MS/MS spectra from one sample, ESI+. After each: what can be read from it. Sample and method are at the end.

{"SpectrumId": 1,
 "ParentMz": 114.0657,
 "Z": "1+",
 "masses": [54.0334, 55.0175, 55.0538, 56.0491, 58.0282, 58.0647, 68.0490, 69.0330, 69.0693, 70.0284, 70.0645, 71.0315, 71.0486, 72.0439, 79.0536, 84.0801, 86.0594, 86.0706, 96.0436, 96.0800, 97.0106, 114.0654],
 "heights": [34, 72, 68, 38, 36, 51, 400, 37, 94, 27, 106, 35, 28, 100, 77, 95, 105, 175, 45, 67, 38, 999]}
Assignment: Ion C4H8N3O+, likely [M+H]+ of C4H7N3O; structure open. It comes off at 7.9 min.

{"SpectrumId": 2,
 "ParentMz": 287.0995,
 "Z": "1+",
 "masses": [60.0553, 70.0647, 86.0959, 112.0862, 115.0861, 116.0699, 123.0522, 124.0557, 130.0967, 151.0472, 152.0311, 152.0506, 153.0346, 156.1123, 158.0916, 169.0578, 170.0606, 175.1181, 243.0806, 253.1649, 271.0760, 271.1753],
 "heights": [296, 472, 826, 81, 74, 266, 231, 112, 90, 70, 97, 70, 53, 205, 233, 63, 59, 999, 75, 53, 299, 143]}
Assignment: Ion formula C13H16N2NaO4+; adduct and structure open. This scan alone may not settle the call. Some main peaks are unassigned, so the spectrum may be mixed. It comes off at 7.9 min.

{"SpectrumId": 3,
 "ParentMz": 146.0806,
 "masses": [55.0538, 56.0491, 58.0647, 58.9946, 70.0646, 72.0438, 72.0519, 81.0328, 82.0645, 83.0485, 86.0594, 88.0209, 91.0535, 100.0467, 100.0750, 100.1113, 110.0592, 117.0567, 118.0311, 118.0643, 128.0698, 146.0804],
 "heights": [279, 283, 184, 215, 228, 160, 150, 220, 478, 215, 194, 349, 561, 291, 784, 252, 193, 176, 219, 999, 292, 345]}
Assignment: Tentative composition C6H12NO3+. Estimated probability 0.51. It comes off at 7.9 min.
Peak assignments: 146.0804: precursor | 128.0698: C6H10NO2+ | 110.0592: C6H8NO+ | 100.0750: C5H10NO+ | 86.0594: C4H8NO+ | 83.0485: C5H7O+ | 82.0645: C5H8N+ | 81.0328: C5H5O+ | 72.0438: C3H6NO+ | 70.0646: C4H8N+ | 58.0647: C3H8N+ | 56.0491: C3H6N+ | 55.0538: C4H7+

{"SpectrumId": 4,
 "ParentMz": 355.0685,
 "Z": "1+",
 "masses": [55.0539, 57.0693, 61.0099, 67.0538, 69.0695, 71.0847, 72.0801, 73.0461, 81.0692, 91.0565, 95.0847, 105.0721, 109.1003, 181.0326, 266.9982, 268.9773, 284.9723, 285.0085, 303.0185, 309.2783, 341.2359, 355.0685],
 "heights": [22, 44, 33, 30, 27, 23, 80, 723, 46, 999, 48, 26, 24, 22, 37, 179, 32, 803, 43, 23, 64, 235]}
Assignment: Reads as siloxane background ion. Estimated probability 0.95. It comes off at 8.0 min.

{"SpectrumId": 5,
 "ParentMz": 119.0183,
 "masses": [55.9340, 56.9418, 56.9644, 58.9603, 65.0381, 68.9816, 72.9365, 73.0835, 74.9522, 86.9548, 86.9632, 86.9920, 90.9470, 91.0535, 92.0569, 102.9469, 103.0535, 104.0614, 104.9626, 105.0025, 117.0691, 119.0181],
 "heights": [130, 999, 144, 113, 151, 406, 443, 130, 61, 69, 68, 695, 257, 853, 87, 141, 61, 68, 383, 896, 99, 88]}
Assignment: Reads as inorganic or metal-containing ion. Estimated probability 0.80. It comes off at 8.0 min.

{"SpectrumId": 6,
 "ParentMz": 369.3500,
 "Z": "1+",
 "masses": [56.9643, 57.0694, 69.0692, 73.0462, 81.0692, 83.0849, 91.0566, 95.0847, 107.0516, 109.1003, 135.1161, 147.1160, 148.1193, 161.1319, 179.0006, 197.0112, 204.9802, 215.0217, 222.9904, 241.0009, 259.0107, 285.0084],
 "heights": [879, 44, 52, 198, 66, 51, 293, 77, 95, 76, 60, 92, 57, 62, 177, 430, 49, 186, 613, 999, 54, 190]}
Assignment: Ion formula C27H45+; adduct and structure open. This scan alone may not settle the call. Some main peaks are unassigned, so the spectrum may be mixed. It comes off at 8.0 min.

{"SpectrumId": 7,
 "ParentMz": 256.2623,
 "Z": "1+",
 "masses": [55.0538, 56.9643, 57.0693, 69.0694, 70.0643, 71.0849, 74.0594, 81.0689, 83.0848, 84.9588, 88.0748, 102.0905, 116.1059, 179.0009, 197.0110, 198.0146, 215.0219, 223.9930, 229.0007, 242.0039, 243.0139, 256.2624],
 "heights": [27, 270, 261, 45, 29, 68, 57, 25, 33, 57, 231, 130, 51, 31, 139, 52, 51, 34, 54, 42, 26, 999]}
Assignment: Ion formula C16H34NO+; adduct and structure open. Estimated probability 0.99. It comes off at 8.0 min.
Peak assignments: 256.2624: precursor | 116.1059: C6H14NO+ | 102.0905: C5H12NO+ | 88.0748: C4H10NO+ | 83.0848: C6H11+ | 81.0689: C6H9+ | 74.0594: C3H8NO+ | 71.0849: C5H11+ | 70.0643: C4H8N+ | 69.0694: C5H9+ | 57.0693: C4H9+ | 55.0538: C4H7+

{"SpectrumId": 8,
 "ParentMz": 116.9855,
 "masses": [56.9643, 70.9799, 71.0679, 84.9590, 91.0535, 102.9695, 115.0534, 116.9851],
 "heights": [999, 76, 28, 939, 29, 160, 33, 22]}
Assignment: Reads as inorganic or metal-containing ion. Estimated probability 0.80. It comes off at 8.0 min.

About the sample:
Sample origin: Homo sapiens
Instrument: Orbitrap Fusion Lumos
Method: C18 HSS T3, positive mode
Group: suite 3 material C
Material: plasma (NIST RM 8231 suite)
Extract: cold ethanol protein precipitation
Data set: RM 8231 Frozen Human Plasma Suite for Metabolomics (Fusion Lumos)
